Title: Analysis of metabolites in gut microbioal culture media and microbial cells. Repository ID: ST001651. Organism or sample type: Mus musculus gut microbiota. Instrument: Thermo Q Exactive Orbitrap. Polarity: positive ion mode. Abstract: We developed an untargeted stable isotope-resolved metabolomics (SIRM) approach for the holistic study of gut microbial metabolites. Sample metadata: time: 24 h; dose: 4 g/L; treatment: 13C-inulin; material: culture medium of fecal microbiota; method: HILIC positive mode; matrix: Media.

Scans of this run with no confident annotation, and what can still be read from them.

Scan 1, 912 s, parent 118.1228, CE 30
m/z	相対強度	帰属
55.0551	0.068	C4H7+ (C2H9NO lost)
58.0660	0.022
70.0659	1.000	C4H8N+ (C2H8O lost)
71.0692	0.105
72.0815	0.667	C4H10N+ (C2H6O lost)
73.0759	0.072
73.0848	0.038
100.0760	0.114
100.1124	0.051	C6H14N+ (H2O lost)
101.0600	0.054
116.0708	0.392
118.1227	0.106	C6H16NO+ (precursor)
Call: Tentatively N,N-Diethylethanolamine, CCN(CC)CCO (C6H15NO, [M+H]+). Class: Organonitrogen compounds. Confidence 0.62. The spectrum may be mixed.
Chance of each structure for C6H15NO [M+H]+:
- N,N-Diethylethanolamine, CCN(CC)CCO 0.62
- other 0.38

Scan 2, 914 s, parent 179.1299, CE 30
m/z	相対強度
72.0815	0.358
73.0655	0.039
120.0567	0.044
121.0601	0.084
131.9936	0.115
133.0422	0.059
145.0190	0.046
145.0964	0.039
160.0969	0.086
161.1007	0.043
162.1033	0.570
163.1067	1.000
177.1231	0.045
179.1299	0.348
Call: Neutral losses: NH3 to 162.1033. Low-mass fragments fit 72.0815 C4H10N+.

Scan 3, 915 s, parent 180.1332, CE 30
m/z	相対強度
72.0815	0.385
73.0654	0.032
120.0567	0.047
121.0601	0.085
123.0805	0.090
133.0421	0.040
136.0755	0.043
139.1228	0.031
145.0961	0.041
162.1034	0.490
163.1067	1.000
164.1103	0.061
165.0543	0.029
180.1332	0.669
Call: Ion formula probably C6H18N3O3+. This ion alone may not settle the call.

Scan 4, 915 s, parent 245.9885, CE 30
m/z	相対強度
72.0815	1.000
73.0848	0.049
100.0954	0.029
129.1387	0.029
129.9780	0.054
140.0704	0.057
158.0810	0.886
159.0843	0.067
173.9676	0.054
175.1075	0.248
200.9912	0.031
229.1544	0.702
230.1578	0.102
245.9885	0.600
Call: No annotation. The spectrum may be mixed.

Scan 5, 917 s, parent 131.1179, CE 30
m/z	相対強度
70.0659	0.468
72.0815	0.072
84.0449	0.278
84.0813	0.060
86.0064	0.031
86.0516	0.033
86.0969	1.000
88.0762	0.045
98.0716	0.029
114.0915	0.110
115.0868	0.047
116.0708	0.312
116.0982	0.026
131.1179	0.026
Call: Neutral losses: NH3 to 114.0915, CH3NO to 86.0969. Low-mass fragments fit 114.0915 C6H12NO+, 86.0969 C5H12N+, 84.0813 C5H10N+, 72.0815 C4H10N+. Often a marker: 86.0969 (leucine or isoleucine immonium); isomers are possible.

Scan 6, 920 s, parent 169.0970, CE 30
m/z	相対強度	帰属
72.0815	0.032	C4H10N+ (C4H3NO2 lost)
81.0704	0.066	C6H9+ (C2H4N2O2 lost)
84.0813	0.072	C5H10N+ (C3H3NO2 lost)
85.0402	0.183	C3H5N2O+ (C5H8O lost)
109.0651	0.301	C7H9O+ (CH4N2O lost)
111.0444	0.034	C6H7O2+ (C2H6N2 lost)
113.0348	0.372	C4H5N2O2+ (C4H8 lost)
123.0554	0.055	C6H7N2O+ (C2H6O lost)
123.0805	0.097
141.1021	0.108	C7H13N2O+ (CO lost)
152.0706	0.049	C8H10NO2+ (NH3 lost)
167.0814	0.246
167.1541	0.436
169.0970	1.000	C8H13N2O2+ (precursor)
Call: Composition C8H13N2O2+; not identified further. Possibly formed in the source. Confidence 0.99.

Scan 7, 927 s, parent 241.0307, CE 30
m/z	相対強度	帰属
74.0243	0.234	C2H4NO2+ (C4H9NO2S2 lost)
84.0811	0.092	C5H10N+ (CH3NO4S2 lost)
120.0114	0.707	C3H6NO2S+ (C3H7NO2S lost)
122.0271	0.450	C3H8NO2S+ (C3H5NO2S lost)
125.1075	0.087
151.9832	1.000	C3H6NO2S2+ (C3H7NO2 lost)
171.1124	0.305
193.1332	0.464
194.1366	0.133
209.0915	0.233
221.1279	0.101
226.1181	0.150
239.1385	0.313
241.0305	0.147	C6H13N2O4S2+ (precursor)
Call: [M+H]+ of C6H12N2O4S2; probably Cystine, NC(CSSCC(N)C(=O)O)C(=O)O or a near isomer. Class: Carboxylic acids and derivatives. Confidence 0.73.
Chance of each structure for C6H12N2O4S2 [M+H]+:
- Cystine, NC(CSSCC(N)C(=O)O)C(=O)O 0.25
- other 0.75

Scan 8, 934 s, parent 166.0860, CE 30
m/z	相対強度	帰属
72.0814	0.054
75.0915	0.041
76.0948	0.038
95.0495	0.033
119.0857	0.034
120.0808	1.000	C8H10N+ phenylalanine immonium
121.0841	0.100
123.0553	0.111
124.0869	0.030
125.1073	0.066
131.0491	0.049	C9H7O+ (H2O + NH3 lost)
139.0861	0.038
149.0595	0.052	C9H9O2+ (NH3 lost)
166.0861	0.117	C9H12NO2+ (precursor)
Call: Likely Phenylalanine, NC(Cc1ccccc1)C(=O)O (C9H11NO2, [M+H]+). Class: Carboxylic acids and derivatives. Confidence 0.88.
Chance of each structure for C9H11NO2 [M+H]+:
- Phenylalanine, NC(Cc1ccccc1)C(=O)O 0.88
- other 0.12

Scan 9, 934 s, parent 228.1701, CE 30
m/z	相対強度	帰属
72.0815	0.149	C4H10N+ (C7H12N2O2 lost)
99.0920	0.069	C5H11N2+ (C6H11NO2 lost)
123.0805	0.071	C8H11O+ (C3H11N3O lost)
129.1386	0.063	C7H17N2+ (C4H5NO2 lost)
139.0864	0.239	C7H11N2O+ (C4H11NO lost)
141.1021	0.091	C7H13N2O+ (C4H9NO lost)
157.0970	0.280	C7H13N2O2+ (C4H9N lost)
167.0813	0.057
168.1129	0.097	C8H14N3O+ (C3H8O lost)
169.0969	1.000	C8H13N2O2+ (C3H9N lost)
170.1002	0.088
209.0918	0.115
211.1185	0.231
228.1698	0.276	C11H22N3O2+ (precursor)
Call: Ion formula probably C11H22N3O2+. Confidence 0.58. The spectrum may be mixed.

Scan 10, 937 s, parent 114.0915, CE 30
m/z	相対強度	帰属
55.0551	0.074	C4H7+ (C2H5NO lost)
56.0503	0.032
58.0660	0.070	C3H8N+ (C3H4O lost)
68.0502	0.155	C4H6N+ (C2H6O lost)
69.0706	0.033
70.0658	1.000	C4H8N+ (C2H4O lost)
72.0815	0.617	C4H10N+ (C2H2O lost)
95.0608	0.388
96.0812	0.300	C6H10N+ (H2O lost)
97.0651	0.052	C6H9O+ (NH3 lost)
97.0764	0.052
98.0968	0.038
112.0871	0.166
114.0915	0.406	C6H12NO+ (precursor)
Call: Likely formula C6H11NO ([M+H]+, ion C6H12NO+). Confidence 0.75.

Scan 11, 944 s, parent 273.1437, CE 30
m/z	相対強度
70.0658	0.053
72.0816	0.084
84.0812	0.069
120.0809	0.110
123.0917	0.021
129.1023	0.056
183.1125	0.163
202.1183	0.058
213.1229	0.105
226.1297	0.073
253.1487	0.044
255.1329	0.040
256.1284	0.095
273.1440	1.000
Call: Ranked ion formulas (unconfirmed): C12H21N2O5+ (score 0.62, explains 50%). If right, neutral C12H20N2O5, [M+H]+. Assuming C12H21N2O5+: peaks explained: 213.1229 C10H17N2O3+, 183.1125 C9H15N2O2+, 129.1023 C6H13N2O+, 123.0917 C7H11N2+, 120.0809 C8H10N+, 84.0812 C5H10N+, 72.0816 C4H10N+, 70.0658 C4H8N+. Neutral losses: H2O to 255.1329, C2H4O2 to 213.1229, C8H13NO5 to 70.0658.

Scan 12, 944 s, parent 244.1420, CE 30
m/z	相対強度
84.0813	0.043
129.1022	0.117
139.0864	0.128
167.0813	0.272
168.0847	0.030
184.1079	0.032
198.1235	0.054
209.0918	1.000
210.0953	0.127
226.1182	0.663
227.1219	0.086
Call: Low-mass fragments fit 139.0864 C7H11N2O+, 129.1022 C6H13N2O+. The spectrum may be mixed.

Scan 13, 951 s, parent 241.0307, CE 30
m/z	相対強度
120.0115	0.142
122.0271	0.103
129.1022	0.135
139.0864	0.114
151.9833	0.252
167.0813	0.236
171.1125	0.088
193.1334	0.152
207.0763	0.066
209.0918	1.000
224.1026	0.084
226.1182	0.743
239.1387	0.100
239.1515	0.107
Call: Composition C6H13N2O4S2+; not identified further. Much of the strong signal is not assigned to this ion.

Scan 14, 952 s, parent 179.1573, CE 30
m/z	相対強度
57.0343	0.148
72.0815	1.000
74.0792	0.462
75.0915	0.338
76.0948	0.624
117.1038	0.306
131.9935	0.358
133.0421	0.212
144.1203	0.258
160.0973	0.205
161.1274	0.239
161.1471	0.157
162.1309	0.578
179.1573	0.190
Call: Neutral losses: NH3 to 162.1309, H2O to 161.1471, H2O + NH3 to 144.1203. Low-mass fragments fit 75.0915 C3H11N2+.

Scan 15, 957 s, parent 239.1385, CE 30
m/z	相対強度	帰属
56.0504	0.151	C3H6N+ (C9H13NO3 lost)
74.0244	0.074	C2H4NO2+ (C10H15NO lost)
84.0813	0.096	C5H10N+ (C7H9NO3 lost)
120.0115	0.250
122.0271	0.178
145.1068	0.090
146.1099	0.612	C11H14+•
151.9833	0.434
176.1071	0.102	C11H14NO+ (CH5NO2 lost)
193.1334	1.000	C11H17N2O+ (CH2O2 lost)
194.1367	0.123
212.1278	0.136	C11H18NO3+ (HCN lost)
221.1283	0.169	C12H17N2O2+ (H2O lost)
239.1389	0.702	C12H19N2O3+ (precursor)
Call: Ion formula probably C12H19N2O3+. The call may need more than this one scan. Confidence 0.83.

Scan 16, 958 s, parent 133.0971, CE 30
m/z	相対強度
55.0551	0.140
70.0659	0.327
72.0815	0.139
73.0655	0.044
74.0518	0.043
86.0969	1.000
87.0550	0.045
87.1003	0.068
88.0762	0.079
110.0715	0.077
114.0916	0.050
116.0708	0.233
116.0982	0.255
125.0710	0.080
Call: Composition C5H13N2O2+; not identified further. The spectrum may be mixed.

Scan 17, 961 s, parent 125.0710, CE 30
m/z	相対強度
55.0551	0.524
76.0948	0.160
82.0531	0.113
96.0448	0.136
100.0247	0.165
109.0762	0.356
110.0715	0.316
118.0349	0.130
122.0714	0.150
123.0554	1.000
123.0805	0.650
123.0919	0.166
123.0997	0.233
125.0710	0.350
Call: Ion formula probably C6H9N2O+. The call may need more than this one scan.

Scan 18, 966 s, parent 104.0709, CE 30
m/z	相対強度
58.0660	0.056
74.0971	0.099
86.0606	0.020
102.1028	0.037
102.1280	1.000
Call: Ion formula probably C4H10NO2+. Much of the strong signal is not assigned to this ion.

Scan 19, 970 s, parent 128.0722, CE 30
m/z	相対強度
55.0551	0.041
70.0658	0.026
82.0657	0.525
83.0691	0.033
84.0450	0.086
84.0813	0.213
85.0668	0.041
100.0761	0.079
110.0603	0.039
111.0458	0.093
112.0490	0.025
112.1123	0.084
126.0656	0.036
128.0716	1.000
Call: Low-mass fragments fit 110.0603 C6H8NO+, 100.0761 C5H10NO+, 84.0813 C5H10N+, 84.0450 C4H6NO+, 82.0657 C5H8N+. Often a marker: 84.0813 (lysine or pipecolate immonium), 84.0450 (glutamate or glutamine fragment); isomers are possible. The spectrum may be mixed.

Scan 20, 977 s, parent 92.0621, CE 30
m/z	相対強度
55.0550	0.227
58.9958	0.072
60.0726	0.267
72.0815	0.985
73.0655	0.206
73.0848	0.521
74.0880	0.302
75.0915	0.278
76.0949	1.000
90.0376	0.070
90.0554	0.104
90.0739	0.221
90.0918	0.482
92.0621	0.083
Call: No confident match or formula.

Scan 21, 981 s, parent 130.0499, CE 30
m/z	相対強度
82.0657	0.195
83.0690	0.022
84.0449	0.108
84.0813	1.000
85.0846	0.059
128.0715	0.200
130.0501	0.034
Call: Likely formula C5H7NO3 ([M+H]+, ion C5H8NO3+). Much of the strong signal is not assigned to this ion. The spectrum may be mixed.

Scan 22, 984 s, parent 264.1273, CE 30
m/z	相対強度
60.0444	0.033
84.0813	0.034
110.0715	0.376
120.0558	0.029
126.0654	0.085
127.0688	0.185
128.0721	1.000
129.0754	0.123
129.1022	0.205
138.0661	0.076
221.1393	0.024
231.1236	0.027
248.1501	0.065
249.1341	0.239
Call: Low-mass fragments fit 110.0715 C5H8N3+. Often a marker: 110.0715 (histidine immonium); isomers are possible.

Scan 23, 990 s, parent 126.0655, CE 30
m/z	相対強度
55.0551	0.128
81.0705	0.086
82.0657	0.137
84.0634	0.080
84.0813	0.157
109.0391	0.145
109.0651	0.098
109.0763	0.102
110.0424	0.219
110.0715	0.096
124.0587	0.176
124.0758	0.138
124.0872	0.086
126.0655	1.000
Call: Neutral losses: NH3 to 109.0391. Low-mass fragments fit 110.0715 C5H8N3+, 109.0391 C5H5N2O+, 82.0657 C5H8N+. Often a marker: 110.0715 (histidine immonium); isomers are possible.

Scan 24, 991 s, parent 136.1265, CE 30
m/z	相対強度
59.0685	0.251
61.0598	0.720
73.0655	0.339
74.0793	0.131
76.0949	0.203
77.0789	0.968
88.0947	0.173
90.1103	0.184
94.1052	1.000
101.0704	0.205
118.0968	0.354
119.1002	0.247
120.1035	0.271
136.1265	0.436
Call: Neutral losses: NH3 to 119.1002.

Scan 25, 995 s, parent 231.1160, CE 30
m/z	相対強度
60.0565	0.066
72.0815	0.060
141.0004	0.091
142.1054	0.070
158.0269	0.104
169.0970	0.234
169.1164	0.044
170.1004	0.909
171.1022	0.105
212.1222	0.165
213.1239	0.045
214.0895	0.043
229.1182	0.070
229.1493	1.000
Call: Ion formula probably C10H17N2O4+. The selected precursor is its M+2 isotope peak.

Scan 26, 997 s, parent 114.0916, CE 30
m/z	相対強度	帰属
55.0551	0.390	C4H7+ (C2H5NO lost)
56.0503	0.033
58.0660	0.069	C3H8N+ (C3H4O lost)
68.0502	0.072	C4H6N+ (C2H6O lost)
70.0658	0.673	C4H8N+ (C2H4O lost)
72.0815	1.000	C4H10N+ (C2H2O lost)
95.0608	0.187
96.0812	0.344	C6H10N+ (H2O lost)
97.0651	0.037
97.0763	0.036
98.0604	0.497	C5H8NO+ (CH4 lost)
98.0968	0.055
112.0871	0.074
114.0915	0.370	C6H12NO+ (precursor)
Call: Likely formula C6H11NO ([M+H]+, ion C6H12NO+). Confidence 0.75.

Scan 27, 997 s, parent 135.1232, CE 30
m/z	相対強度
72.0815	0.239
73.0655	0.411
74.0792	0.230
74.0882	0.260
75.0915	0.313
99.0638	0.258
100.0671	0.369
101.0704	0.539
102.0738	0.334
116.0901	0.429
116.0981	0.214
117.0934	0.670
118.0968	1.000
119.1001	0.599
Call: Neutral losses: NH3 to 118.0968. Low-mass fragments fit 75.0915 C3H11N2+. The spectrum may be mixed.

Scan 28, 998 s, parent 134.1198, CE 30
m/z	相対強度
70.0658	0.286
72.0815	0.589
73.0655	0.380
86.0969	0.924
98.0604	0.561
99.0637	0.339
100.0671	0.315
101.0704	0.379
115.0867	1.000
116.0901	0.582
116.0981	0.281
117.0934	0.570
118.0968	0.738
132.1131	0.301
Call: Composition C5H14N3O+; not identified further. The selected precursor is its M+2 isotope peak. The spectrum may be mixed.

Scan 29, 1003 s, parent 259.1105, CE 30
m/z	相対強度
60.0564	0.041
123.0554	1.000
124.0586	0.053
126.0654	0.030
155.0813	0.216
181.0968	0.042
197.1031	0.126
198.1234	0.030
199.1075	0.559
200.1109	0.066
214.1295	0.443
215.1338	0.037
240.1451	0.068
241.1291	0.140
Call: Low-mass fragments fit 155.0813 C7H11N2O2+, 123.0554 C6H7N2O+. The spectrum may be mixed.
